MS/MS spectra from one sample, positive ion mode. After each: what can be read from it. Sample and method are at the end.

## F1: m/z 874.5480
146.981 69 C2H5NaO4P+
184.071 41
421.231 43
623.504 54
624.458 13
624.505 34
625.494 16
747.494 43
748.485 28
749.503 29
806.567 100
807.567 31
808.575 30
810.607 18
Which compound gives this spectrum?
Best ion formula, uncertain: C47H82NNaO10P+. Another ion of the same compound would help confirm this. RT = 8.5 min

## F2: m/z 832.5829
146.980 46 C2H5NaO4P+
184.072 100
185.075 4
627.533 7
629.547 5
647.503 9
649.518 25 C43H69O4+
650.520 9
651.533 15 C43H71O4+
652.540 5
773.512 12
774.519 7
775.530 9
832.586 15 C46H84NNaO8P+ precursor
What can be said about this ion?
Best ion formula, uncertain: C46H84NNaO8P+. Class: Glycerophospholipids. RT = 8.4 min

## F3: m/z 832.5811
146.980 100 C2H5NaO4P+
184.071 35
341.299 10
421.232 12
489.238 7
627.534 17
628.532 9 C35H76NNaO4P+
649.515 79
650.522 41
651.515 16
773.508 42 C43H75NaO8P+ (C3H9N lost)
774.511 21
775.520 14 C43H77NaO8P+ (C3H7N lost)
832.580 42 C46H84NNaO8P+ precursor
Annotation?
Best ion formula, uncertain: C46H84NNaO8P+. Class: Glycerophospholipids. RT = 9.2 min

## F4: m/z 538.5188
109.090 2
252.259 11
253.281 2
256.258 5
264.268 100 C18H34N+
265.261 13
266.271 4
280.252 2
282.236 2
282.282 12
283.281 5
321.151 2
536.288 2
536.442 3
What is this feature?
Tentatively the lipid Cer 34:1;O2 (C34H67NO3, [M+H]+). This scan alone may not settle the call. RT = 9.4 min

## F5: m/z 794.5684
146.979 40
184.072 100 C5H15NO4P+
421.233 7
599.508 7
611.500 13
612.503 8 C36H71NO4P+
613.515 9 C40H69O4+
723.490 11 C41H72O8P+ (C4H9N lost)
735.498 19
736.500 8
737.502 16 C42H74O8P+ (C3H7N lost)
782.567 29
783.564 15
794.570 40 C45H81NO8P+ precursor
What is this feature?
Best ion formula, uncertain: C45H81NO8P+. RT = 9.0 min

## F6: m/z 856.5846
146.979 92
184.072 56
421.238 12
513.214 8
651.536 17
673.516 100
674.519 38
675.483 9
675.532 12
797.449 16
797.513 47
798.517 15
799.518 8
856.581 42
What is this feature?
C48H84NNaO8P+; most likely C48H84NO8P as [M+Na]+. No structure assigned. This scan alone may not settle the call. RT = 8.4 min

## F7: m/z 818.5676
146.981 3
184.072 40 C5H15NO4P+
185.078 3
186.081 1
321.145 3
421.231 100
422.233 21
423.240 3
635.498 3
636.512 2
759.489 6 C44H72O8P+ (C3H9N lost)
760.493 3
816.655 2
818.576 13
Annotation?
Best ion formula, uncertain: C47H81NO8P+. RT = 8.2 min

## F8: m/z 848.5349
146.978 37
164.995 7 C4H6O5P+
184.072 100
185.076 11
421.230 5
575.497 14
597.483 27
598.490 18
599.497 7
721.478 27
722.486 10
780.549 50
781.539 18
782.573 10
Identity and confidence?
Best ion formula, uncertain: C45H80NNaO10P+. Another ion of the same compound would help confirm this. RT = 8.0 min

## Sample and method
Source given for the study: animalia
Instrument: maXis
Preparation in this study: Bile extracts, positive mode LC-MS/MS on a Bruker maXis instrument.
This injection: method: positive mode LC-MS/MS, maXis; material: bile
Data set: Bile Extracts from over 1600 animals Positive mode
Keywords: Bile Acids, Animals, Bile Salts
Accession: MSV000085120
